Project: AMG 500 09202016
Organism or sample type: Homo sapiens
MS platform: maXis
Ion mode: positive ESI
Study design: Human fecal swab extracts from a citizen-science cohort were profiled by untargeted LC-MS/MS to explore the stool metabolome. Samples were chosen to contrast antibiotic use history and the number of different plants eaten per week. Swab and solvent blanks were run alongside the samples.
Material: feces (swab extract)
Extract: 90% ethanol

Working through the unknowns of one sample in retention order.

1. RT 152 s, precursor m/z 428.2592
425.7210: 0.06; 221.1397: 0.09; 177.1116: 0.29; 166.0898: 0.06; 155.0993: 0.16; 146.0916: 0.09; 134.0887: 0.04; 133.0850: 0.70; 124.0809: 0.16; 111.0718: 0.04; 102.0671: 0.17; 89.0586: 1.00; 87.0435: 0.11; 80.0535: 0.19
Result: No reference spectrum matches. Formula: undetermined. Low-mass fragments fit 89.0586 C4H9O2+, 87.0435 C4H7O2+. Commonly read as 89.0586 (polyethylene glycol unit), though other structures fit.

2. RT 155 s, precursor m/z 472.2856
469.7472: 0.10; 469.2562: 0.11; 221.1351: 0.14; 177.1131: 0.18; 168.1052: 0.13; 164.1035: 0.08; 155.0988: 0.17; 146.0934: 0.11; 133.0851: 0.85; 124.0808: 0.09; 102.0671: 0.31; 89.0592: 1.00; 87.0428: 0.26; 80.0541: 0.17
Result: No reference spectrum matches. Formula: undetermined. Low-mass fragments fit 89.0592 C4H9O2+, 87.0428 C4H7O2+. Commonly read as 89.0592 (polyethylene glycol unit), though other structures fit.

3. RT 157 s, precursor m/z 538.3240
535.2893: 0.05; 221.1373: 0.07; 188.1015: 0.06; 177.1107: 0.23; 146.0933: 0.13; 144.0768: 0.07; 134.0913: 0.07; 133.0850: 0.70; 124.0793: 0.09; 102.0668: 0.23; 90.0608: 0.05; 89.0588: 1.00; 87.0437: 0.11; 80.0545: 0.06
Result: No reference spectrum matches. Formula: undetermined. Low-mass fragments fit 89.0588 C4H9O2+, 87.0437 C4H7O2+. Commonly read as 89.0588 (polyethylene glycol unit), though other structures fit.

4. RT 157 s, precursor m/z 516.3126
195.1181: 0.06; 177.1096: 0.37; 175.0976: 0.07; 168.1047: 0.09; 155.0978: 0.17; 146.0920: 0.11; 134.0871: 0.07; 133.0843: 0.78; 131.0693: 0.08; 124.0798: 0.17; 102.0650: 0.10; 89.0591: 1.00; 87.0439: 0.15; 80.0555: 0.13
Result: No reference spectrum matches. Formula: undetermined. Low-mass fragments fit 102.0650 C3H8N3O+, 89.0591 C4H9O2+, 87.0439 C4H7O2+. Commonly read as 89.0591 (polyethylene glycol unit), though other structures fit.

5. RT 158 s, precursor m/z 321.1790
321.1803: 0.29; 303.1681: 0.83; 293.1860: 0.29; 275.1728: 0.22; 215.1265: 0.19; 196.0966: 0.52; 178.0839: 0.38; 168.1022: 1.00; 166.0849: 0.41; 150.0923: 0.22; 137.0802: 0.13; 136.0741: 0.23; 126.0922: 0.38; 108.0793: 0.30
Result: Ion C17H25N2O4+, likely [M+H]+ of C17H24N2O4; structure open. Estimated probability 0.94.
Annotated peaks: m/z 108.0793 C7H10N+; m/z 136.0741 C8H10NO+ (loss of C9H15NO3); m/z 137.0802 C5H13O4+ (loss of C12H12N2); m/z 166.0849 C9H12NO2+ (loss of C8H13NO2); m/z 178.0839 C10H12NO2+ (loss of C7H13NO2); m/z 196.0966 C10H14NO3+ (loss of C7H11NO); m/z 215.1265 C11H19O4+ (loss of C6H6N2); m/z 275.1728 C16H23N2O2+ (loss of CH2O2); m/z 303.1681 C17H23N2O3+ (loss of H2O); m/z 321.1803 C17H25N2O4+ precursor

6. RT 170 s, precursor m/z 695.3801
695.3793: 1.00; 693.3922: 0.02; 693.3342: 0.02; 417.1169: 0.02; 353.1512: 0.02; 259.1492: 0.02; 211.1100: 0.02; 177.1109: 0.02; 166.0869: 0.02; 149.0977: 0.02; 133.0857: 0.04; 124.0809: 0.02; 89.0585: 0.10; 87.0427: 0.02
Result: Ion formula probably C31H60NaO15+. Another ion of the same compound would help confirm this.

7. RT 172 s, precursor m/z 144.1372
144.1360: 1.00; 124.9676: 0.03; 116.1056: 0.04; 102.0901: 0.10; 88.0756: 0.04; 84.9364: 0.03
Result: Ion C8H18NO+, likely [M+H]+ of C8H17NO; structure open. A better scan would help confirm this. Estimated probability 0.75.
Annotated peaks: m/z 88.0756 C4H10NO+ (loss of C4H8); m/z 102.0901 C5H12NO+ (loss of C3H6); m/z 116.1056 C6H14NO+ (loss of C2H4); m/z 144.1360 C8H18NO+ precursor

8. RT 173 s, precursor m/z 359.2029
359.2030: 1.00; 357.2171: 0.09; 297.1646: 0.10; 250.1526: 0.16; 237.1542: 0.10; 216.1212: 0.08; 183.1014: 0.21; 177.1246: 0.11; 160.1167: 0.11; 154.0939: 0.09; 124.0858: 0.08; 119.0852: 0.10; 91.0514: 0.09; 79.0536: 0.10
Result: Ion formula probably C22H31O2S+. A better scan would help confirm this.

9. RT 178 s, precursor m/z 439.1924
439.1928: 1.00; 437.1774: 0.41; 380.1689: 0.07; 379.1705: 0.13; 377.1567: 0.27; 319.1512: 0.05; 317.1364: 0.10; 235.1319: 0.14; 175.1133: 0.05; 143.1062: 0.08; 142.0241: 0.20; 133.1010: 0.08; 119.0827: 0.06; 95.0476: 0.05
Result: Ion formula probably C20H32NaO9+. A better scan would help confirm this. Estimated probability 0.77.
Annotated peaks: m/z 95.0476 C6H7O+; m/z 133.1010 C10H13+; m/z 142.0241 C6H6O4+•; m/z 143.1062 C8H15O2+; m/z 235.1319 C14H19O3+; m/z 317.1364 C18H21O5+ (loss of C2H11NaO4); m/z 379.1705 C18H28NaO7+ (loss of C2H4O2); m/z 439.1928 C20H32NaO9+ precursor

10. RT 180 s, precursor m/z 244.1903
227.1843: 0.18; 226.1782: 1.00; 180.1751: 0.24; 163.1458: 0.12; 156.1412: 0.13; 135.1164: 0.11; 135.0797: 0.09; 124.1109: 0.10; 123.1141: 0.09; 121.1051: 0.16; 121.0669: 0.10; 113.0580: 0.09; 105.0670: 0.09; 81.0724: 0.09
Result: [M+H]+ of C13H25NO3; probably N-Undecanoylglycine, CCCCCCCCCCC(=O)NCC(=O)O or a near isomer. Estimated probability 0.77.
Annotated peaks: m/z 113.0580 C6H9O2+ (loss of C7H17NO); m/z 124.1109 C8H14N+ (loss of C5H12O3); m/z 135.1164 C10H15+ (loss of C3H11NO3); m/z 163.1458 C12H19+ (loss of CH7NO3); m/z 226.1782 C13H24NO2+ (loss of H2O)
Chance of each structure for C13H25NO3 [M+H]+: N-Undecanoylglycine, CCCCCCCCCCC(=O)NCC(=O)O, p=0.77; something else, p=0.23

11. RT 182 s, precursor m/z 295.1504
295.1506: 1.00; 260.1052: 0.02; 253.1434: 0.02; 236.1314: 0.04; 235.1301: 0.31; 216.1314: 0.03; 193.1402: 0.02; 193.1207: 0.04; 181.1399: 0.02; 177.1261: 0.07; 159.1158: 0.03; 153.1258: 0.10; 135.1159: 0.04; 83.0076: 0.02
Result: Ion formula probably C14H24NaO5+. Estimated probability 0.57.
Annotated peaks: m/z 135.1159 C10H15+ (loss of C4H9NaO5); m/z 153.1258 C10H17O+ (loss of C4H7NaO4); m/z 159.1158 C12H15+ (loss of C2H9NaO5); m/z 177.1261 C12H17O+ (loss of C2H7NaO4); m/z 193.1207 C12H17O2+ (loss of C2H7NaO3); m/z 295.1506 C14H24NaO5+ precursor

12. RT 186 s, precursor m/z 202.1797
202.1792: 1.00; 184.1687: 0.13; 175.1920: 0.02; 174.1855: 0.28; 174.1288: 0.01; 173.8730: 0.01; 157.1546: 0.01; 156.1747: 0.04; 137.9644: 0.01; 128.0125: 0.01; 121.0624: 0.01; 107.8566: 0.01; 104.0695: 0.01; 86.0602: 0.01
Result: The ion is C11H24NO2+. A better scan would help confirm this.

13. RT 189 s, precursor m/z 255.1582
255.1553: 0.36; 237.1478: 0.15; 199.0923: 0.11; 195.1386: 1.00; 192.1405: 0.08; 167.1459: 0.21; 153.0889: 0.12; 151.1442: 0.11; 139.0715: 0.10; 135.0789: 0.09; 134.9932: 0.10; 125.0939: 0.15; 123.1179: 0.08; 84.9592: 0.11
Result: Ion formula probably C14H23O4+. A better scan would help confirm this.

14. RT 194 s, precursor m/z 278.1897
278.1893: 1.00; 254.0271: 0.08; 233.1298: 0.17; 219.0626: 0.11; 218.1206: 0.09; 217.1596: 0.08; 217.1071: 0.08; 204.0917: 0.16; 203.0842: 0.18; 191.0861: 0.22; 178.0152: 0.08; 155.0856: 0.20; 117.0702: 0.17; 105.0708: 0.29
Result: The ion is C20H24N+. A better scan would help confirm this.

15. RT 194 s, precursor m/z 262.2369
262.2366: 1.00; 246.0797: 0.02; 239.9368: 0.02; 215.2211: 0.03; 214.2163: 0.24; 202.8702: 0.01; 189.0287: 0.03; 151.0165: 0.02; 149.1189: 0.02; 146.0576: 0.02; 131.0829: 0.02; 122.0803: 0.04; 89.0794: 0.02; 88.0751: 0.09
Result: Ion C14H32NO3+, likely [M+H]+ of C14H31NO3; structure open. A better scan would help confirm this. Estimated probability 0.74.
Annotated peaks: m/z 88.0751 C4H10NO+ (loss of C10H22O2); m/z 122.0803 C4H12NO3+ (loss of C10H20); m/z 214.2163 C13H28NO+ (loss of CH4O2); m/z 262.2366 C14H32NO3+ precursor

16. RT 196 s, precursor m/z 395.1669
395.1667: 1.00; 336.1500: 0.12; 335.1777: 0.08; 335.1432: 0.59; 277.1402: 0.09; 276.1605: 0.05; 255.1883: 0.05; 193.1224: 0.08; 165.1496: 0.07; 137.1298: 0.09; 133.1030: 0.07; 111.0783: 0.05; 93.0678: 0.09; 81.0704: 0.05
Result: Ion formula probably C18H28NaO8+. A better scan would help confirm this. Estimated probability 0.80.
Annotated peaks: m/z 335.1432 C16H24NaO6+ (loss of C2H4O2); m/z 336.1500 C16H25NaO6+•; m/z 395.1667 C18H28NaO8+ precursor
Chance of each structure for C18H28O8 [M+Na]+: [2,4,5-tris(acetyloxymethyl)cyclohexyl]methyl acetate, CC(=O)OCC1CC(COC(C)=O)C(COC(C)=O)CC1COC(C)=O, p=0.10; something else, p=0.90

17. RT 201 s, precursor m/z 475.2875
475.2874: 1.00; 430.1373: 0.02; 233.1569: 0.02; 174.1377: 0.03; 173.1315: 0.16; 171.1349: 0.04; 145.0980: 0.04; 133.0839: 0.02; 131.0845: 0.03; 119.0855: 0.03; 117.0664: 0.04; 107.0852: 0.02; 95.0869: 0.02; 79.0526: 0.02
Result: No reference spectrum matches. Formula: undetermined. Low-mass fragments fit 173.1315 C13H17+, 131.0845 C10H11+, 119.0855 C9H11+, 107.0852 C8H11+.

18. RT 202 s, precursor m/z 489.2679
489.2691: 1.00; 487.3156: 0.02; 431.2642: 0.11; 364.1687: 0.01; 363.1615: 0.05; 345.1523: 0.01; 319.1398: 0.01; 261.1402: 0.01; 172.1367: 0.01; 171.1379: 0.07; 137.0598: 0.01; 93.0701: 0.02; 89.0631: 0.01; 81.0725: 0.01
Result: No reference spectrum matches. Formula: undetermined. Low-mass fragments fit 93.0701 C7H9+.

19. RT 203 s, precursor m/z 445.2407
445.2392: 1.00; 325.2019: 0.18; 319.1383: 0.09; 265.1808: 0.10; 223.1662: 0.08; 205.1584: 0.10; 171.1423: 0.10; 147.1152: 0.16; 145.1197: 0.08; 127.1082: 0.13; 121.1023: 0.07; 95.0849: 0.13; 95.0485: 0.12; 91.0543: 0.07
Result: The ion is C20H38NaO9+. A better scan would help confirm this.

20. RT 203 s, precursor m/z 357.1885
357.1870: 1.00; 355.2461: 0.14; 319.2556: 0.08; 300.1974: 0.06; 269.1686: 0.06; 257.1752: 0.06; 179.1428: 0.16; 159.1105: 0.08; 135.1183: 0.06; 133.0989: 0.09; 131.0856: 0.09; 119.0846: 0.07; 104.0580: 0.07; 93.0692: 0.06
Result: Ion formula probably C18H29O7+. A better scan would help confirm this.

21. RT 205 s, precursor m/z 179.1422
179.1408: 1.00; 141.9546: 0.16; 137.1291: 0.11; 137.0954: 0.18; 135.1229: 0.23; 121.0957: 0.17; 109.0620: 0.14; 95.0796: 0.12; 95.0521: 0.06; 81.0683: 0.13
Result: Ion formula probably C12H19O+.

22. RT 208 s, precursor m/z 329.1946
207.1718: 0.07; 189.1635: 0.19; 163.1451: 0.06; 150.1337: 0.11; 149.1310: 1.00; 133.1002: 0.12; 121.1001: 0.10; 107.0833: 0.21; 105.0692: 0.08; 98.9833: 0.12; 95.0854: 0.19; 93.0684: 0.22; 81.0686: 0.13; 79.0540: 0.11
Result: Ion C17H29O6+, likely [M+H]+ of C17H28O6; structure open. Likely class: Carboxylic acids and derivatives. Estimated probability 0.85.
Annotated peaks: m/z 79.0540 C6H7+; m/z 81.0686 C6H9+; m/z 93.0684 C7H9+; m/z 95.0854 C7H11+; m/z 105.0692 C8H9+; m/z 121.1001 C9H13+; m/z 133.1002 C10H13+ (loss of C7H16O6); m/z 149.1310 C11H17+ (loss of C6H12O6); m/z 189.1635 C14H21+ (loss of C3H8O6); m/z 207.1718 C14H23O+ (loss of C3H6O5)

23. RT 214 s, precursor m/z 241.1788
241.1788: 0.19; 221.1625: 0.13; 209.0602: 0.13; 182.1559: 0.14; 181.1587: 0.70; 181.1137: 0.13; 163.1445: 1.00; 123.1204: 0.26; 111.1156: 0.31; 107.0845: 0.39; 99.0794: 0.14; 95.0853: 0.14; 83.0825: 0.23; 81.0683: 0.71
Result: The ion is C14H25O3+. A better scan would help confirm this. Some main peaks are unassigned, so the spectrum may be mixed.

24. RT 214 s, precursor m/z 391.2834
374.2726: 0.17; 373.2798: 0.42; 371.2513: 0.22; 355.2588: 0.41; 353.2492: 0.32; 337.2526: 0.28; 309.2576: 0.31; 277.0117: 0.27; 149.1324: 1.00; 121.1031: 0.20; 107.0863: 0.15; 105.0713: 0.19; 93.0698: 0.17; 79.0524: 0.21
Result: The ion is C24H39O4+. A better scan would help confirm this.

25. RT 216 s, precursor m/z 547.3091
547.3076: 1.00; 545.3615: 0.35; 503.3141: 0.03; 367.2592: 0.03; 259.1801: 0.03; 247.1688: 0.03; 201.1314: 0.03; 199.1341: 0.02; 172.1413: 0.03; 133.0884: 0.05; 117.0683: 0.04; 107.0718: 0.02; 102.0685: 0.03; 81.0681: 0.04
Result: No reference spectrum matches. Formula: undetermined. Low-mass fragments fit 117.0683 C9H9+.

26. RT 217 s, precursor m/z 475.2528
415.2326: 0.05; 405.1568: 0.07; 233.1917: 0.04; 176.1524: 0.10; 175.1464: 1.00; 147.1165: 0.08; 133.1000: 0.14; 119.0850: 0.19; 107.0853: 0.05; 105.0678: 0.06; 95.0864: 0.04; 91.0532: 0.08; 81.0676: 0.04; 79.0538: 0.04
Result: Ion formula probably C23H39O10+. A better scan would help confirm this. Estimated probability 0.68.
Annotated peaks: m/z 79.0538 C6H7+; m/z 91.0532 C7H7+; m/z 107.0853 C8H11+; m/z 119.0850 C9H11+; m/z 133.1000 C10H13+; m/z 147.1165 C11H15+; m/z 175.1464 C13H19+

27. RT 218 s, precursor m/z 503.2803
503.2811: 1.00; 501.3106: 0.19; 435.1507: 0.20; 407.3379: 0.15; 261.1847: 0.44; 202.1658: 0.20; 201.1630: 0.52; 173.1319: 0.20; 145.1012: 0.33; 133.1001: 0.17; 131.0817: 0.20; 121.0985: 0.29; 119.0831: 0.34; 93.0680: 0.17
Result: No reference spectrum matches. Formula: undetermined. Low-mass fragments fit 173.1319 C13H17+, 133.1001 C10H13+.

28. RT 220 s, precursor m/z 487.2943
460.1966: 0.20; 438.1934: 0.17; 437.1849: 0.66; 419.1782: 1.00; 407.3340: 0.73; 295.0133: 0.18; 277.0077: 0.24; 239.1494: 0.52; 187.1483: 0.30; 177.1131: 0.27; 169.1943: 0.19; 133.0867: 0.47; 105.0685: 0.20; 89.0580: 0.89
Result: Ion C22H47O9S+, likely [M+H]+ of C22H46O9S; structure open.

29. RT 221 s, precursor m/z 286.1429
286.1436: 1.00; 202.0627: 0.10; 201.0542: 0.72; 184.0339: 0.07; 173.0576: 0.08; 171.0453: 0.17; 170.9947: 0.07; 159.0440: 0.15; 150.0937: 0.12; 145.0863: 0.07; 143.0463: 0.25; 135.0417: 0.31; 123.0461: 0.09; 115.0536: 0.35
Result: [M+H]+ of C17H19NO3; best candidate, uncertain: Piperine, O=C(C=CC=Cc1ccc2c(c1)OCO2)N1CCCCC1. Likely class: Benzodioxoles. A better scan would help confirm this. Estimated probability 0.54.
Annotated peaks: m/z 115.0536 C9H7+ (loss of C8H13NO3); m/z 173.0576 C11H9O2+ (loss of C6H11NO); m/z 201.0542 C12H9O3+ (loss of C5H11N); m/z 202.0627 C15H8N+ (loss of C2H12O3); m/z 286.1436 C17H20NO3+ precursor
Chance of each structure for C17H19NO3 [M+H]+: Piperine, O=C(C=CC=Cc1ccc2c(c1)OCO2)N1CCCCC1, p=0.54; CC1CCCN1C(=O)C=CC=Cc1ccc2c(c1)OCO2, p=0.04; something else, p=0.42
